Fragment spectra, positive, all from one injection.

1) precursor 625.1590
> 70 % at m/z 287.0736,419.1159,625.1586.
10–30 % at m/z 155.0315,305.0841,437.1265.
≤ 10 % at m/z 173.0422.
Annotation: C22H34NaO19+; most likely C22H34O19 as [M+Na]+. No structure assigned. RT = 3.9 min.
Structure candidates for C22H34O19 [M+Na]+, most likely first: Ribocitrin, O=C(O)CCC(CC(=O)O)(OC1OC(CO)C(OC2OC(CO)C(O)C2OC2OC(CO)C(O)C2O)C1O)C(=O)O (46%); O=C(O)CCC(CC(=O)O)(OC1OC(CO)C(OC2OC(CO)C(O)C2O)C1OC1OC(CO)C(O)C1O)C(=O)O (18%); none of these (36%)
Peak formulas, by exact mass: 155.0315: C5H8NaO4+; 173.0422: C5H10NaO5+; 287.0736: C10H16NaO8+; 305.0841: C10H18NaO9+; 419.1159: C15H24NaO12+; 437.1265: C15H26NaO13+; 625.1586: precursor

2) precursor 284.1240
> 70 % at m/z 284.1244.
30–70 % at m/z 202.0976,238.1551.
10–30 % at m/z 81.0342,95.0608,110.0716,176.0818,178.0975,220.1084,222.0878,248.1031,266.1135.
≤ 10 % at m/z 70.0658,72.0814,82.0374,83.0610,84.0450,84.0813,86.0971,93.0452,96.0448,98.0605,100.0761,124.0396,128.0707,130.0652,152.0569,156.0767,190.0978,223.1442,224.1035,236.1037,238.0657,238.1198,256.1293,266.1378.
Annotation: Tentative composition C12H18N3O5+. RT = 3.9 min.
Structure candidates for C12H17N3O5 [M+H]+, most likely first: Cyclopetide 2, O=C(O)CCC1N=C(O)C2CCCN2C(=O)CN=C1O (8%); COC(=O)CC(C)C(=O)NC(Cc1cnc[nH]1)C(=O)O (4%); none of these (88%)
Peak formulas, by exact mass: 70.0658: C4H8N+; 72.0814: C4H10N+; 81.0342: C5H5O+; 83.0610: C4H7N2+; 84.0450: C4H6NO+; 84.0813: C5H10N+; 86.0971: C5H12N+; 93.0452: C5H5N2+; 95.0608: C5H7N2+; 96.0448: C5H6NO+; 98.0605: C5H8NO+; 100.0761: C5H10NO+; 110.0716: C5H8N3+; 124.0396: C6H6NO2+; 128.0707: C6H10NO2+; 130.0652: C9H8N+; 156.0767: C6H10N3O2+; 176.0818: C9H10N3O+; 178.0975: C9H12N3O+; 190.0978: C10H12N3O+; 202.0976: C11H12N3O+; 220.1084: C11H14N3O2+; 222.0878: C10H12N3O3+; 224.1035: C10H14N3O3+; 236.1037: C11H14N3O3+; 238.1198: C11H16N3O3+; 248.1031: C12H14N3O3+; 256.1293: C11H18N3O4+; 266.1135: C12H16N3O4+; 284.1244: precursor

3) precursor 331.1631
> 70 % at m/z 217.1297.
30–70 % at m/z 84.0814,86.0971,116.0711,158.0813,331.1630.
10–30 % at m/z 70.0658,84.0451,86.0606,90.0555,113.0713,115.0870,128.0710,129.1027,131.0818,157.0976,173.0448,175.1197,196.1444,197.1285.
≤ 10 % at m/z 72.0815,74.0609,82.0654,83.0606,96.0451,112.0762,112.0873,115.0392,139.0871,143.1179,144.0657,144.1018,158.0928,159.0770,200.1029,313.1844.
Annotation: Fragments with one fitting formula: 159.0770 C6H11N2O3+, 158.0928 C6H12N3O2+, 158.0813 C7H12NO3+, 157.0976 C7H13N2O2+, 144.1018 C7H14NO2+, 144.0657 C6H10NO3+, 143.1179 C7H15N2O+, 139.0871 C7H11N2O+, 131.0818 C5H11N2O2+, 129.1027 C6H13N2O+, 128.0710 C6H10NO2+, 116.0711 C5H10NO2+, 115.0870 C5H11N2O+, 115.0392 C5H7O3+, 113.0713 C5H9N2O+, 112.0873 C5H10N3+, 112.0762 C6H10NO+, 96.0451 C5H6NO+, 90.0555 C3H8NO2+, 86.0971 C5H12N+, 86.0606 C4H8NO+, 84.0814 C5H10N+, 84.0451 C4H6NO+, 83.0606 C4H7N2+, 82.0654 C5H8N+, 72.0815 C4H10N+, 70.0658 C4H8N+. RT = 3.9 min

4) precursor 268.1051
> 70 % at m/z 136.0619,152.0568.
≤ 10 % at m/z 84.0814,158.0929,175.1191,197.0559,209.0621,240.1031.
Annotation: Likely Adenosine, Nc1ncnc2c1ncn2C1OC(CO)C(O)C1O or a close isomer (C10H13N5O4, [M+H]+). RT = 4.0 min.
Structure candidates for C10H13N5O4 [M+H]+, most likely first: Adenosine, Nc1ncnc2c1ncn2C1OC(CO)C(O)C1O (40%); none of these (60%)
Peak formulas, by exact mass: 84.0814: C5H10N+; 136.0619: C5H6N5+; 152.0568: C5H6N5O+; 158.0929: C6H12N3O2+; 197.0559: C8H9N2O4+

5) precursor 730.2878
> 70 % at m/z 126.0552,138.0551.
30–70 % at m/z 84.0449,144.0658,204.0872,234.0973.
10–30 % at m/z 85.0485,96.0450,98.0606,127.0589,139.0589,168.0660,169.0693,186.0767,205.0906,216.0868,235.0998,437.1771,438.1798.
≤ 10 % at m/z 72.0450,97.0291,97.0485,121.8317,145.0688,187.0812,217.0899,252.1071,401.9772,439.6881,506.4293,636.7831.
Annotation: C28H48N3O19+; most likely C28H47N3O19 as [M+H]+. No structure assigned. RT = 3.9 min.
Peak formulas, by exact mass: 72.0450: C3H6NO+; 84.0449: C4H6NO+; 96.0450: C5H6NO+; 97.0291: C5H5O2+; 98.0606: C5H8NO+; 126.0552: C6H8NO2+; 138.0551: C7H8NO2+; 144.0658: C6H10NO3+; 168.0660: C8H10NO3+; 186.0767: C8H12NO4+; 204.0872: C8H14NO5+; 216.0868: C9H14NO5+; 234.0973: C9H16NO6+; 437.1771: C17H29N2O11+

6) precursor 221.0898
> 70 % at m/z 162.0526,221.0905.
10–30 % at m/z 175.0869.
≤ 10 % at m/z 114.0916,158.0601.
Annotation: Tentative composition C9H14N2NaO3+. RT = 4.2 min.
Peak formulas, by exact mass: 114.0916: C6H12NO+; 162.0526: C7H9NNaO2+; 221.0905: precursor

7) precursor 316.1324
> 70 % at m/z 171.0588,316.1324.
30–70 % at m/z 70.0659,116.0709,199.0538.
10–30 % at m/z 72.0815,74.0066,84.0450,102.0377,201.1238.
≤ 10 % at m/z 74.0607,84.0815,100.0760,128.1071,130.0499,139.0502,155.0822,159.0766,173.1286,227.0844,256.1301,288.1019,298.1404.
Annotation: Tentative composition C13H22N3O4S+. RT = 4.1 min.
Peak formulas, by exact mass: 70.0659: C4H8N+; 72.0815: C4H10N+; 74.0066: C2H4NS+; 74.0607: C3H8NO+; 84.0450: C4H6NO+; 84.0815: C5H10N+; 100.0760: C5H10NO+; 102.0377: C4H8NS+; 116.0709: C5H10NO2+; 128.1071: C7H14NO+; 130.0499: C5H8NO3+; 139.0502: C6H7N2O2+; 155.0822: C7H11N2O2+; 159.0766: C6H11N2O3+; 171.0588: C7H11N2OS+; 173.1286: C8H17N2O2+; 199.0538: C8H11N2O2S+; 201.1238: C9H17N2O3+; 227.0844: C10H15N2O2S+; 256.1301: C11H18N3O4+; 288.1019: C11H18N3O4S+; 316.1324: precursor

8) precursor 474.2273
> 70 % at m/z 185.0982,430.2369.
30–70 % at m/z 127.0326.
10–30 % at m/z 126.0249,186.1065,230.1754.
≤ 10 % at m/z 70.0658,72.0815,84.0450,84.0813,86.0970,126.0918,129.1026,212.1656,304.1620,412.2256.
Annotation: Formula candidates: C21H36N3O7S+ 0.27. Fragments with one fitting formula: 126.0918 C7H12NO+, 86.0970 C5H12N+, 84.0813 C5H10N+, 70.0658 C4H8N+. RT = 4.2 min

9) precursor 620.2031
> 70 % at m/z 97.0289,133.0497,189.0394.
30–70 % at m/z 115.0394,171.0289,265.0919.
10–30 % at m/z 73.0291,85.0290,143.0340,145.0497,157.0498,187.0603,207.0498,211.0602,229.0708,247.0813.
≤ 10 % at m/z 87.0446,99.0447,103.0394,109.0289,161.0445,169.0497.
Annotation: Tentatively Ribocitrin, O=C(O)CCC(CC(=O)O)(OC1OC(CO)C(OC2OC(CO)C(O)C2OC2OC(CO)C(O)C2O)C1O)C(=O)O or a related isomer (C22H34O19, [M+NH4]+). Class: Organooxygen compounds. RT = 4.2 min.
Structure candidates for C22H34O19 [M+NH4]+, most likely first: Ribocitrin, O=C(O)CCC(CC(=O)O)(OC1OC(CO)C(OC2OC(CO)C(O)C2OC2OC(CO)C(O)C2O)C1O)C(=O)O (26%); O=C(O)CCC(CC(=O)O)(OC1OC(CO)C(OC2OC(CO)C(O)C2O)C1OC1OC(CO)C(O)C1O)C(=O)O (11%); none of these (63%)
Peak formulas, by exact mass: 73.0291: C3H5O2+; 85.0290: C4H5O2+; 87.0446: C4H7O2+; 97.0289: C5H5O2+; 99.0447: C5H7O2+; 103.0394: C4H7O3+; 109.0289: C6H5O2+; 115.0394: C5H7O3+; 133.0497: C5H9O4+; 143.0340: C6H7O4+; 145.0497: C6H9O4+; 157.0498: C7H9O4+; 161.0445: C6H9O5+; 169.0497: C8H9O4+; 171.0289: C7H7O5+; 187.0603: C8H11O5+; 189.0394: C7H9O6+; 207.0498: C7H11O7+; 211.0602: C10H11O5+; 229.0708: C10H13O6+; 247.0813: C10H15O7+; 265.0919: C10H17O8+

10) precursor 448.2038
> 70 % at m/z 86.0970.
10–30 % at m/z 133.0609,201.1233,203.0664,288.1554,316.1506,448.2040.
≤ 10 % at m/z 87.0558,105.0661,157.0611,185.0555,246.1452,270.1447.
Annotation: C17H30N5O9+; most likely C17H29N5O9 as [M+H]+. No structure assigned. RT = 4.2 min.
Peak formulas, by exact mass: 86.0970: C5H12N+; 87.0558: C3H7N2O+; 105.0661: C3H9N2O2+; 133.0609: C4H9N2O3+; 157.0611: C6H9N2O3+; 185.0555: C7H9N2O4+; 201.1233: C9H17N2O3+; 203.0664: C7H11N2O5+; 246.1452: C10H20N3O4+; 270.1447: C12H20N3O4+; 288.1554: C12H22N3O5+; 316.1506: C13H22N3O6+; 448.2040: precursor

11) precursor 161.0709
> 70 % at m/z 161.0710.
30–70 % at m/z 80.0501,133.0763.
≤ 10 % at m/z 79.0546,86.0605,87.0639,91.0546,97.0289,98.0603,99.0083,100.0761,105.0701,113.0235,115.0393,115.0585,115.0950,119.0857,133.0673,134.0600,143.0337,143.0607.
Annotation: C9H9N2O+; most likely C9H8N2O as [M+H]+. No structure assigned. RT = 4.2 min.
Peak formulas, by exact mass: 79.0546: C6H7+; 80.0501: C5H6N+; 91.0546: C7H7+; 105.0701: C8H9+; 133.0763: C8H9N2+; 134.0600: C8H8NO+; 143.0607: C9H7N2+; 161.0710: precursor

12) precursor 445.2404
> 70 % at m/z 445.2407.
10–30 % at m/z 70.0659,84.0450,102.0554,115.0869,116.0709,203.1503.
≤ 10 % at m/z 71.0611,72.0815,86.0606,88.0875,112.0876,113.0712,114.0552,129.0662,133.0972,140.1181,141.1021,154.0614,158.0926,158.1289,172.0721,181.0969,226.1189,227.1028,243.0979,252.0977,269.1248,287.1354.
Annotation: Tentative composition C18H33N6O7+. RT = 4.0 min.
Peak formulas, by exact mass: 70.0659: C4H8N+; 71.0611: C3H7N2+; 72.0815: C4H10N+; 84.0450: C4H6NO+; 86.0606: C4H8NO+; 88.0875: C3H10N3+; 102.0554: C4H8NO2+; 112.0876: C5H10N3+; 113.0712: C5H9N2O+; 114.0552: C5H8NO2+; 115.0869: C5H11N2O+; 116.0709: C5H10NO2+; 129.0662: C5H9N2O2+; 133.0972: C5H13N2O2+; 140.1181: C7H14N3+; 141.1021: C7H13N2O+; 154.0614: C6H8N3O2+; 158.0926: C6H12N3O2+; 158.1289: C7H16N3O+; 172.0721: C6H10N3O3+; 181.0969: C9H13N2O2+; 203.1503: C8H19N4O2+; 226.1189: C10H16N3O3+; 227.1028: C10H15N2O4+; 243.0979: C10H15N2O5+; 252.0977: C11H14N3O4+; 269.1248: C11H17N4O4+; 287.1354: C11H19N4O5+; 445.2407: precursor

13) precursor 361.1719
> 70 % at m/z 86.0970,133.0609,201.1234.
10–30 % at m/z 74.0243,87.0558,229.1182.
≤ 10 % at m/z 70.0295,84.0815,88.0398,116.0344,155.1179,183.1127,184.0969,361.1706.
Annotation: C14H25N4O7+; most likely C14H24N4O7 as [M+H]+. No structure assigned. RT = 4.2 min.
Structure candidates for C14H24N4O7 [M+H]+, most likely first: Asp-Leu-Asn, CC(C)CC(NC(=O)C(N)CC(=O)O)C(=O)NC(CC(N)=O)C(=O)O (15%); none of these (85%)
Peak formulas, by exact mass: 70.0295: C3H4NO+; 74.0243: C2H4NO2+; 84.0815: C5H10N+; 86.0970: C5H12N+; 87.0558: C3H7N2O+; 88.0398: C3H6NO2+; 116.0344: C4H6NO3+; 133.0609: C4H9N2O3+; 155.1179: C8H15N2O+; 183.1127: C9H15N2O2+; 184.0969: C9H14NO3+; 201.1234: C9H17N2O3+; 229.1182: C10H17N2O4+; 361.1706: precursor

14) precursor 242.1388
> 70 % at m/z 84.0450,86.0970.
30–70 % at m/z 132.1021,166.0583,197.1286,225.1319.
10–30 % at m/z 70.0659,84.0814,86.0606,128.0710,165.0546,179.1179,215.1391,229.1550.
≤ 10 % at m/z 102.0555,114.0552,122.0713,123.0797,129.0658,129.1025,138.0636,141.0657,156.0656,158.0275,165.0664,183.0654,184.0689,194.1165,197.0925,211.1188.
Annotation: C12H20NO4+; most likely C12H19NO4 as [M+H]+. No structure assigned. RT = 3.9 min.
Peak formulas, by exact mass: 70.0659: C4H8N+; 84.0450: C4H6NO+; 84.0814: C5H10N+; 86.0606: C4H8NO+; 86.0970: C5H12N+; 102.0555: C4H8NO2+; 114.0552: C5H8NO2+; 123.0797: C8H11O+; 128.0710: C6H10NO2+; 132.1021: C6H14NO2+; 156.0656: C7H10NO3+; 165.0546: C9H9O3+; 183.0654: C9H11O4+

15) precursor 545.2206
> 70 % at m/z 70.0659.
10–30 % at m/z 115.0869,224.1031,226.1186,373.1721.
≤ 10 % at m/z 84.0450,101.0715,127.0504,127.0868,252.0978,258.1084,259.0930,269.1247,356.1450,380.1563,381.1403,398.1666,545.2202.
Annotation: Fragments with one fitting formula: 127.0504 C5H7N2O2+, 115.0869 C5H11N2O+, 84.0450 C4H6NO+. RT = 4.1 min

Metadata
Sample origin: Streptomyces pratensis
Acquired on: Q Exactive
Sample metadata: genotype: wild type; extract: PBS; medium: SY
Project: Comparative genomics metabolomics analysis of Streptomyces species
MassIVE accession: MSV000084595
